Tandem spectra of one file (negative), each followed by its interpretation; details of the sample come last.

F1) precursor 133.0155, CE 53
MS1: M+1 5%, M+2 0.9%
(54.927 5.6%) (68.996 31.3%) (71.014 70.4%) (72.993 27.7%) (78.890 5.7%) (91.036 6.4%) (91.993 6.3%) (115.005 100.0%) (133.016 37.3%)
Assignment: Ion formula probably C5HN4O-. A better scan would help confirm this. Observed at 14.4 min.

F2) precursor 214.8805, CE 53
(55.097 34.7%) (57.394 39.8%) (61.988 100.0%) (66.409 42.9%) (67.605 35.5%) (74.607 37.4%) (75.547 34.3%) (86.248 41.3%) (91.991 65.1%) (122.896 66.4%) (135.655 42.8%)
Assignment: Reads as inorganic or metal-containing ion. A better scan would help confirm this. Observed at 14.2 min.

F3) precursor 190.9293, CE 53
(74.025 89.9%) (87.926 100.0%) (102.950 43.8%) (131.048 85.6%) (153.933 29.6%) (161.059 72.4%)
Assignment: Reads as inorganic or metal-containing ion. A better scan would help confirm this. The spectrum may be mixed. Observed at 14.0 min.

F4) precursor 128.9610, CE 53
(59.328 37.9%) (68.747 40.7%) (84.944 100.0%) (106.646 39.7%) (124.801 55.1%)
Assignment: Reads as inorganic or metal-containing ion. A better scan would help confirm this. The spectrum may be mixed. Observed at 13.7 min.

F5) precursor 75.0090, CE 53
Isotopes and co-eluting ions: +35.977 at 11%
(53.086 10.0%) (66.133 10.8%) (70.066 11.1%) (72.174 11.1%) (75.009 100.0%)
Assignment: Ion formula probably C2H3O3-. May be an in-source fragment. Observed at 14.4 min.

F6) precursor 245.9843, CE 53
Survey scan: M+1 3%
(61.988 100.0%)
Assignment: Ranked ion formulas (unconfirmed): C4H9NO7PS-, score 0.13. Observed at 14.1 min.

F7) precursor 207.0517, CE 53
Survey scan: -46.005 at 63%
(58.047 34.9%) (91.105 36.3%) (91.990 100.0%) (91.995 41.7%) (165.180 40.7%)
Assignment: Ion formula probably C7H11O7-. A better scan would help confirm this. Much of the strong signal is not assigned to this ion. Observed at 14.0 min.

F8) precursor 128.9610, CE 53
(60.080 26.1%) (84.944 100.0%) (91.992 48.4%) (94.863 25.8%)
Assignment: Reads as inorganic or metal-containing ion. A better scan would help confirm this. The spectrum may be mixed. Observed at 14.1 min.

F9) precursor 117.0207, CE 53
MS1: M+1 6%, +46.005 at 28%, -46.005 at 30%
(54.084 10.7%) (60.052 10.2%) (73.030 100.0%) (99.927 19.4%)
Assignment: Ion formula probably C5HN4-. This ion alone may not settle the call. Observed at 14.2 min.

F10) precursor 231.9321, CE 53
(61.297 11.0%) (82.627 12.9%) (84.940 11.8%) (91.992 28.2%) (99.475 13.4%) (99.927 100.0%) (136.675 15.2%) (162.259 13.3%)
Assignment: Reads as inorganic or metal-containing ion. A better scan would help confirm this. Observed at 14.1 min.

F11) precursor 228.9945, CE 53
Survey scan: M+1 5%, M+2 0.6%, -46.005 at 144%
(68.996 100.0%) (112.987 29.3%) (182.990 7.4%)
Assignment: Ion formula probably C4H3F6O4-. Observed at 13.9 min.
Peak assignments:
  68.996 CF3-
  182.990 C3HF6O2-

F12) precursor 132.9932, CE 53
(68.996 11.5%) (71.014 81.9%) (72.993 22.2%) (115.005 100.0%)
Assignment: Fragments with one fitting formula: 71.014 C3H3O2-. The spectrum may be mixed. Observed at 13.8 min.

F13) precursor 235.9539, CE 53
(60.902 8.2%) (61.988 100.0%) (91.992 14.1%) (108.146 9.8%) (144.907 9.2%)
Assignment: Ranked ion formulas (unconfirmed): C5H3ClN3O4S-, score 0.09. Observed at 13.8 min.

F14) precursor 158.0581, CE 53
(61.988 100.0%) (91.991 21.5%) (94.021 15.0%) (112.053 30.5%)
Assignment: Ion formula probably C3H13NO4P-. The spectrum may be mixed. Observed at 14.2 min.

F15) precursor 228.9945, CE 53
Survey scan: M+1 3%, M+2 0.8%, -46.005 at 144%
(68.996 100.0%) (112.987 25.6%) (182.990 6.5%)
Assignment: Ion formula probably C4H3F6O4-. Observed at 14.2 min.
Peak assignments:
  68.996 CF3-
  182.990 C3HF6O2-

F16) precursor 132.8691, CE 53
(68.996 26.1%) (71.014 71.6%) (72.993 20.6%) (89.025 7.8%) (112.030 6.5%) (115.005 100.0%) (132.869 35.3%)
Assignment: Unknown. The spectrum may be mixed. Observed at 14.1 min.

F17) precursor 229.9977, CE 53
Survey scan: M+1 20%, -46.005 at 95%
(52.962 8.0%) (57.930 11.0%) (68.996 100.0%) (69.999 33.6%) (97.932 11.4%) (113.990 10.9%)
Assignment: Ion formula probably C4H3F6O4-. What was isolated is the M+1 isotope of that ion. Observed at 13.8 min.

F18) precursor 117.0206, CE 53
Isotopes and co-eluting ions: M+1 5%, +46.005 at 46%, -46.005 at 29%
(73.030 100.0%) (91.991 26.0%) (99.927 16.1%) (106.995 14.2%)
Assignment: Ion formula probably C5HN4-. This ion alone may not settle the call. Observed at 13.8 min.

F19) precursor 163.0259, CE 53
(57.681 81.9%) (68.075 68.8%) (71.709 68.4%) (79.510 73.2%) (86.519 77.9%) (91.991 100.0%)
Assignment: Ion formula probably C6H3N4O2-. A better scan would help confirm this. Much of the strong signal is not assigned to this ion. The spectrum may be mixed. Observed at 13.8 min.

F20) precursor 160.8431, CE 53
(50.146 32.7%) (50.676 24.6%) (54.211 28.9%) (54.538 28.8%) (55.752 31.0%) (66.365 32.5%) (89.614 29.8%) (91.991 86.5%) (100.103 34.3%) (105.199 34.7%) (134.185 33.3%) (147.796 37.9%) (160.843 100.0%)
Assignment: Reads as inorganic or metal-containing ion. A better scan would help confirm this. Observed at 14.2 min.

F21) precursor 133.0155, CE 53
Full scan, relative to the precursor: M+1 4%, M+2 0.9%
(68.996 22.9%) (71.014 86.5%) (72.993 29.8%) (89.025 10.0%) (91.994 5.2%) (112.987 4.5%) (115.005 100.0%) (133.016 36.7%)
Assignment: Ion formula probably C5HN4O-. A better scan would help confirm this. Observed at 13.9 min.

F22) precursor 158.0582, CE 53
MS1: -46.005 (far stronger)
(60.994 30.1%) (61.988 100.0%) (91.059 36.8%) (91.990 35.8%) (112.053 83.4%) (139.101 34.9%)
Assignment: Ion formula probably C3H13NO4P-. Observed at 13.8 min.

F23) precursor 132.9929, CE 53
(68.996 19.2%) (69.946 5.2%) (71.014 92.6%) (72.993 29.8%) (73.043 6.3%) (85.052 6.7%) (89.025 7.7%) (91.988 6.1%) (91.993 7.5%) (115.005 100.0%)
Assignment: Fragments with one fitting formula: 71.014 C3H3O2-. The spectrum may be mixed. Observed at 14.2 min.

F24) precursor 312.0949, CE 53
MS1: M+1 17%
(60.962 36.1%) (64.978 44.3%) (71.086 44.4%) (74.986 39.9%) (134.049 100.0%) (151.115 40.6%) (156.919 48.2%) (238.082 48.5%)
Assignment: Tentatively Adenosine, Nc1ncnc2c1ncn2C1OC(CO)C(O)C1O or a related isomer (C10H13N5O4, [M+HCOO]-). Much of the strong signal is not assigned to this ion. Observed at 14.0 min.

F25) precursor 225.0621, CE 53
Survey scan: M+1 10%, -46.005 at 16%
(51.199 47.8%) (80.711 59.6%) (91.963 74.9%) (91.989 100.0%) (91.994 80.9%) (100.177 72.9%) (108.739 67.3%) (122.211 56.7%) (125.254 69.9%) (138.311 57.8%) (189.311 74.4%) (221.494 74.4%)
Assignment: Ion formula probably C7H13O8-. A better scan would help confirm this. Much of the strong signal is not assigned to this ion. Observed at 13.8 min.

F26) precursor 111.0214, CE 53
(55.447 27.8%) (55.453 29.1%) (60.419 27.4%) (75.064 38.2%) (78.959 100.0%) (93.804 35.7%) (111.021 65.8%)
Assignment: Reads as inorganic or metal-containing ion. A better scan would help confirm this. Observed at 14.3 min.

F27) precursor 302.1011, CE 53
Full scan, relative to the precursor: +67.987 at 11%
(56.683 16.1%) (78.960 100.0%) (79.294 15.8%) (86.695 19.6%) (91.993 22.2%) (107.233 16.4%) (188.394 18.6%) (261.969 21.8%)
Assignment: Composition C9H21NO8P-; not identified further. Much of the strong signal is not assigned to this ion. Observed at 13.8 min.

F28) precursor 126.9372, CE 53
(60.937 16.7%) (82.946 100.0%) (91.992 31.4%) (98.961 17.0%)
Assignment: Reads as inorganic or metal-containing ion. A better scan would help confirm this. Observed at 14.0 min.

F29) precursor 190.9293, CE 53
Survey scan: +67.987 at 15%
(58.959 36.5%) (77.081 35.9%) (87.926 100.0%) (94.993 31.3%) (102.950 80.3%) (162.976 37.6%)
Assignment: Reads as inorganic or metal-containing ion. A better scan would help confirm this. Observed at 14.4 min.

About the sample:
Instrument: Thermo Q Exactive Orbitrap
Sample: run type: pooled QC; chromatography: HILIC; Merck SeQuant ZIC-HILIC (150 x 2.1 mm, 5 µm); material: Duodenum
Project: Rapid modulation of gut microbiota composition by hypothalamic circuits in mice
